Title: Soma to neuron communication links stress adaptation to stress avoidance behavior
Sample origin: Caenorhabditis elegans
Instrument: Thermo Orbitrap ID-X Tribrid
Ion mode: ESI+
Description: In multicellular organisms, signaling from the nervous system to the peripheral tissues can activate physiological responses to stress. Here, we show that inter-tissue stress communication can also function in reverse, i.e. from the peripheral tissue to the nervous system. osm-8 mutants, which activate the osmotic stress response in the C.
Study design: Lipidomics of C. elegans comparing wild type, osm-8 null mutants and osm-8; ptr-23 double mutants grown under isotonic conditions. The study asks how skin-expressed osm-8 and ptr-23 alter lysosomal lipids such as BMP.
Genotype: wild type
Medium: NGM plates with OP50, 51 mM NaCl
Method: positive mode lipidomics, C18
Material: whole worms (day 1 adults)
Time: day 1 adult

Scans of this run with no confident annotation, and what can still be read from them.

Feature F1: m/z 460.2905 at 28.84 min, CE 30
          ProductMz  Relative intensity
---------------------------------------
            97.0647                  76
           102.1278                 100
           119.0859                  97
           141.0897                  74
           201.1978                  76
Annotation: Tentative composition C23H42NO8+. A better scan would help confirm this. (p = 0.83) The spectrum may be mixed.
Fragment ions: 119.0859 C9H11+; 102.1278 C6H16N+; 97.0647 C6H9O+

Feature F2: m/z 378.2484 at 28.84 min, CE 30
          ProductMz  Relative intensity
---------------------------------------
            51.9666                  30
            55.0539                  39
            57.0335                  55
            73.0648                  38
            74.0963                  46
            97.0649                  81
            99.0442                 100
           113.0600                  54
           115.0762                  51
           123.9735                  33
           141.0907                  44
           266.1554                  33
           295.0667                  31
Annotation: Tentative composition C18H36NO7+. (p = 0.86) The spectrum may be mixed.
Fragment ions: 141.0907 C8H13O2+; 113.0600 C6H9O2+; 99.0442 C5H7O2+; 97.0649 C6H9O+; 73.0648 C4H9O+; 57.0335 C3H5O+; 55.0539 C4H7+

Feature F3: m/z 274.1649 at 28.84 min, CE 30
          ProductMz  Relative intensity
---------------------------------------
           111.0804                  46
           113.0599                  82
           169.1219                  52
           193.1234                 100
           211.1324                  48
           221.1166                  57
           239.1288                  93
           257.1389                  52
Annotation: Ion C13H24NO5+, likely [M+NH4]+ of C13H20O5; structure open. (p = 0.95) The spectrum may be mixed.
Fragment ions: 257.1389 C13H21O5+ (loss of NH3); 221.1166 C13H17O3+ (loss of 2 H2O + NH3); 211.1324 C12H19O3+ (loss of CH5NO2); 169.1219 C10H17O2+ (loss of C3H7NO3); 113.0599 C6H9O2+ (loss of C7H15NO3); 111.0804 C7H11O+ (loss of C6H13NO4)
Structure candidates for C13H20O5 [M+NH4]+, most likely first: CC1CC(C)(C2OC(=O)C(C)C(O)C2C)OC1=O: 0.20; CC(=O)C1(C)CC2(O)CC(C)(C(C)=O)OC2(C)O1: 0.08; something else: 0.72

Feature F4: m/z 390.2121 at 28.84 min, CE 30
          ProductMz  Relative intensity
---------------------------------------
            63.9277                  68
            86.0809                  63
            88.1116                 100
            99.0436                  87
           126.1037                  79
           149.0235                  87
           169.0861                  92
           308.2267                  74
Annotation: Tentative composition C18H32NO8+. A better scan would help confirm this. (p = 0.85) The spectrum may be mixed.
Fragment ions: 169.0861 C9H13O3+; 149.0235 C8H5O3+; 99.0436 C5H7O2+; 88.1116 C5H14N+

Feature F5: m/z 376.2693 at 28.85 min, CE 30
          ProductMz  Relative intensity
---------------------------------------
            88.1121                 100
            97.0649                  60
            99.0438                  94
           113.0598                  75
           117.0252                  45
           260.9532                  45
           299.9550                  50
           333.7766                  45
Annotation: Tentative composition C19H38NO6+. (p = 0.68) The spectrum may be mixed.
Fragment ions: 113.0598 C6H9O2+; 99.0438 C5H7O2+; 97.0649 C6H9O+; 88.1121 C5H14N+

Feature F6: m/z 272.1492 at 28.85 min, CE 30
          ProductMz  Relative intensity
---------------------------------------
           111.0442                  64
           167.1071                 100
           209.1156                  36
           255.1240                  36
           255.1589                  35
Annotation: Tentative composition C13H22NO5+. (p = 0.83) The spectrum may be mixed.
Fragment ions: 167.1071 C10H15O2+ (loss of C3H7NO3); 111.0442 C6H7O2+ (loss of C7H15NO3)

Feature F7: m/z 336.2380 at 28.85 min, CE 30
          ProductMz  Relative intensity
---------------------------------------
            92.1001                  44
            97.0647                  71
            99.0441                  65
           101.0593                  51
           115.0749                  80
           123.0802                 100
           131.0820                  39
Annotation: Tentative composition C16H34NO6+. (p = 0.77) The spectrum may be mixed.
Fragment ions: 123.0802 C8H11O+; 115.0749 C6H11O2+; 101.0593 C5H9O2+; 99.0441 C5H7O2+; 97.0647 C6H9O+

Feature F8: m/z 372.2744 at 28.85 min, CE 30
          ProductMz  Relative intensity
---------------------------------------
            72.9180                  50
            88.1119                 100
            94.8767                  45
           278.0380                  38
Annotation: Tentative composition C20H38NO5+. Some main peaks are unassigned, so the spectrum may be mixed. The spectrum may be mixed.

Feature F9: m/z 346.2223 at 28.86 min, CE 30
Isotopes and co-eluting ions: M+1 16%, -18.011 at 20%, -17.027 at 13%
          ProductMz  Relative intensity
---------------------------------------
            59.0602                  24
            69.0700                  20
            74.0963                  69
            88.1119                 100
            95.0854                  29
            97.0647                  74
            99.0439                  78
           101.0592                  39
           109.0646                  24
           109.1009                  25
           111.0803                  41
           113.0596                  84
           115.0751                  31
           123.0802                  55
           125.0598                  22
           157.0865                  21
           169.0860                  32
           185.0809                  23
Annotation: Tentative composition C17H32NO6+. A better scan would help confirm this. (p = 0.89).
Fragment ions: 185.0809 C9H13O4+ (loss of C8H19NO2); 169.0860 C9H13O3+ (loss of C8H19NO3); 157.0865 C8H13O3+ (loss of C9H19NO3); 125.0598 C7H9O2+; 123.0802 C8H11O+; 115.0751 C6H11O2+; 113.0596 C6H9O2+; 111.0803 C7H11O+; 109.1009 C8H13+; 109.0646 C7H9O+; 101.0592 C5H9O2+; 99.0439 C5H7O2+; 97.0647 C6H9O+; 95.0854 C7H11+; 88.1119 C5H14N+; 74.0963 C4H12N+; 69.0700 C5H9+

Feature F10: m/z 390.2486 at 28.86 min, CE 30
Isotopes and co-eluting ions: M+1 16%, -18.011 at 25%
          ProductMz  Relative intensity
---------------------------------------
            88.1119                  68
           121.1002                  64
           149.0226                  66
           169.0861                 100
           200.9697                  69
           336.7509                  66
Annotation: Tentative composition C19H36NO7+. A better scan would help confirm this. (p = 0.75).
Fragment ions: 169.0861 C9H13O3+; 149.0226 C8H5O3+; 121.1002 C9H13+; 88.1119 C5H14N+

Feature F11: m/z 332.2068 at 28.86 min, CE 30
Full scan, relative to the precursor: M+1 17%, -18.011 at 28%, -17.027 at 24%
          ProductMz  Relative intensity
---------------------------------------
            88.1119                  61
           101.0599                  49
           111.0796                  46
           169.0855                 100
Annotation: Tentative composition C16H30NO6+. A better scan would help confirm this. (p = 0.83).
Fragment ions: 169.0855 C9H13O3+ (loss of C7H17NO3); 111.0796 C7H11O+; 101.0599 C5H9O2+; 88.1119 C5H14N+

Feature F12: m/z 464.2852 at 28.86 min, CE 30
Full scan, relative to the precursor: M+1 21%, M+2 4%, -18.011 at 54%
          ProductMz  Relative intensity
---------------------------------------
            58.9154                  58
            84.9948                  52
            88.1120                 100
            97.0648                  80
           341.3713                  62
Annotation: Tentative composition C22H42NO9+. A better scan would help confirm this. (p = 0.74).
Fragment ions: 97.0648 C6H9O+

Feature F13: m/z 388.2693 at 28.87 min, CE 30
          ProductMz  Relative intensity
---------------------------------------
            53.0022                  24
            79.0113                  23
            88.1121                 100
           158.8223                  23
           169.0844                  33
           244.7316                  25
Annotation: Tentative composition C20H38NO6+. A better scan would help confirm this. (p = 0.88) The spectrum may be mixed.
Fragment ions: 88.1121 C5H14N+; 53.0022 C3HO+

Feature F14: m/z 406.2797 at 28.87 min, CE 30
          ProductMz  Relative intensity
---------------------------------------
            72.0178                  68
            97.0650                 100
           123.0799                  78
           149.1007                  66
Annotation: Tentative composition C20H40NO7+. A better scan would help confirm this. (p = 0.87) The spectrum may be mixed.
Fragment ions: 123.0799 C8H11O+; 97.0650 C6H9O+

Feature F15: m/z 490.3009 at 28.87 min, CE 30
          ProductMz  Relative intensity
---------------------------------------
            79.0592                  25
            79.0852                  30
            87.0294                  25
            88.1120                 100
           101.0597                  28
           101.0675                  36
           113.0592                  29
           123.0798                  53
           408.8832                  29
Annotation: Low-mass fragments fit 123.0798 C8H11O+, 113.0592 C6H9O2+, 101.0597 C5H9O2+, 88.1120 C5H14N+. The spectrum may be mixed.

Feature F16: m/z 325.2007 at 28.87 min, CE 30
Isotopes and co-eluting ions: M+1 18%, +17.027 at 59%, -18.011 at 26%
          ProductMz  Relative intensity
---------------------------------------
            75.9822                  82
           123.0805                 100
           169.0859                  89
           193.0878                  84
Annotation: Ion formula C18H29O5+; adduct and structure open. A better scan would help confirm this. (p = 0.94).
Fragment ions: 169.0859 C9H13O3+ (loss of C9H16O2); 123.0805 C8H11O+
Structure candidates for C18H28O5 [M+H]+, most likely first: CC(C)CC1C(=O)OC2OC3(C)CCC4C(C)CCC1C24OO3: 0.33; C=C(C)OC1OC2OC3(C)CCC4C(C)CCC(C1C)C24OO3: 0.05; CC(C)C1C(=O)OC2OC3(C)CCC4C(C)CCC1(C)C24OO3: 0.03; something else: 0.59

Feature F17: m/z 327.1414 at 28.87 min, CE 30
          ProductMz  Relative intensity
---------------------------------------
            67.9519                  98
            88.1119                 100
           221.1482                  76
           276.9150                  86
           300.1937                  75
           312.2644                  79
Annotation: Tentative composition C14H24NaO7+. This ion alone may not settle the call. Some main peaks are unassigned, so the spectrum may be mixed. The spectrum may be mixed.

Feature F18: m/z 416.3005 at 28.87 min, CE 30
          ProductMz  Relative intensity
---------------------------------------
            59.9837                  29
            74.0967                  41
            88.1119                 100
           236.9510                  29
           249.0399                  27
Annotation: Tentative composition C22H42NO6+. A better scan would help confirm this. (p = 0.73) The spectrum may be mixed.
Fragment ions: 88.1119 C5H14N+; 74.0967 C4H12N+

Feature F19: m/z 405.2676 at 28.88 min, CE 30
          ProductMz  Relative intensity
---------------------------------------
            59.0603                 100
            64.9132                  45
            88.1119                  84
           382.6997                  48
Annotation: Tentative composition C20H38NO7+. What was isolated is the M+1 isotope of that ion. The spectrum may be mixed.

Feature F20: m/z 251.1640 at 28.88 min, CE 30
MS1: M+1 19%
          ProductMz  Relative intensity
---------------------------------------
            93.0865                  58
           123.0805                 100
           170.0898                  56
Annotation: Tentative composition C15H23O3+.

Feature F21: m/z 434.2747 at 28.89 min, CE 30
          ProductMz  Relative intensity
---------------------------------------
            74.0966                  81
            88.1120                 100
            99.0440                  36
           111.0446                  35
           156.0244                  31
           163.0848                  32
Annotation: Tentative composition C21H40NO8+. A better scan would help confirm this. (p = 0.83) The spectrum may be mixed.
Fragment ions: 111.0446 C6H7O2+; 99.0440 C5H7O2+; 88.1120 C5H14N+; 74.0966 C4H12N+

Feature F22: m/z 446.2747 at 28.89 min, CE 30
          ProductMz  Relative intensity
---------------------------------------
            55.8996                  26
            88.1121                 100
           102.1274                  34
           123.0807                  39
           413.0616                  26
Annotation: Tentative composition C22H40NO8+. A better scan would help confirm this. (p = 0.89) The spectrum may be mixed.
Fragment ions: 123.0807 C8H11O+; 102.1274 C6H16N+; 88.1121 C5H14N+

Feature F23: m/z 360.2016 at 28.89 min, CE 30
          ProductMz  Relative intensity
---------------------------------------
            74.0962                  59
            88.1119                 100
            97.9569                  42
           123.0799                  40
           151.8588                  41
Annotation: Tentative composition C17H30NO7+. A better scan would help confirm this. (p = 0.69) The spectrum may be mixed.
Fragment ions: 123.0799 C8H11O+; 88.1119 C5H14N+; 74.0962 C4H12N+

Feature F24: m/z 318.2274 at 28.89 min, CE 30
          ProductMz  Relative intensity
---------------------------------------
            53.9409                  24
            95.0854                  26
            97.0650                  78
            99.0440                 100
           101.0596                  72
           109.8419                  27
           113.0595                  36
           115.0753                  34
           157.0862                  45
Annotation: Tentative composition C16H32NO5+. (p = 0.83) The spectrum may be mixed.
Fragment ions: 157.0862 C8H13O3+ (loss of C8H19NO2); 115.0753 C6H11O2+; 113.0595 C6H9O2+; 101.0596 C5H9O2+; 99.0440 C5H7O2+; 97.0650 C6H9O+; 95.0854 C7H11+

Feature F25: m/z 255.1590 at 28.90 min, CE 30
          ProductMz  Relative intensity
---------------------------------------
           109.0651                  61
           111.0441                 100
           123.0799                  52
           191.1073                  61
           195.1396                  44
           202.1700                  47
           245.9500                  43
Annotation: Tentative composition C14H23O4+. (p = 0.65) The spectrum may be mixed.
Fragment ions: 191.1073 C12H15O2+ (loss of C2H8O2); 123.0799 C8H11O+ (loss of C6H12O3); 111.0441 C6H7O2+ (loss of C8H16O2); 109.0651 C7H9O+ (loss of C7H14O3)
Structure candidates for C14H22O4 [M+H]+, most likely first: CCOC12CC(C)C(=O)C(C)=C1OC(C)CC2O: 0.16; something else: 0.84
